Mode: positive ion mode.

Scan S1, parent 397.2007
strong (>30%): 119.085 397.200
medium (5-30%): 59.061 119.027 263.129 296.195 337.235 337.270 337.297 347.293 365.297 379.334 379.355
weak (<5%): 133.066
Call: Tentative composition C24H29O5+. Retention 3.0 min.

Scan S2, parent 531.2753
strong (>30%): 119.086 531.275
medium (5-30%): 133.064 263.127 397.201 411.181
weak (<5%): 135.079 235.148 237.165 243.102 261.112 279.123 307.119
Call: Tentative formulas, best first: C33H39O6+, score 0.30. By mass alone: 119.086 C9H11+. Retention 2.8 min.

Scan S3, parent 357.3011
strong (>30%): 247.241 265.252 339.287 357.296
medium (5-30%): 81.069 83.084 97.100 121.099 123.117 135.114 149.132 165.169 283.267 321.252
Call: Tentative formulas, best first: C21H41O4+, score 0.91. If right, neutral C21H40O4, [M+H]+. Under C21H41O4+: fragments: 339.287 C21H39O3+, 265.252 C18H33O+, 247.241 C18H31+, 149.132 C11H17+, 123.117 C9H15+, 81.069 C6H9+. Retention 2.8 min.

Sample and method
Source: Mus musculus
Study design: Tibialis anterior muscle from wild type mice and mdx/mTR mice, a model of muscular dystrophy, was profiled by metabolomics and shotgun lipidomics. The two genotype groups (6 mice each) are compared.
This injection: method: positive mode; material: tibialis anterior skeletal muscle; genotype: wild type
Title: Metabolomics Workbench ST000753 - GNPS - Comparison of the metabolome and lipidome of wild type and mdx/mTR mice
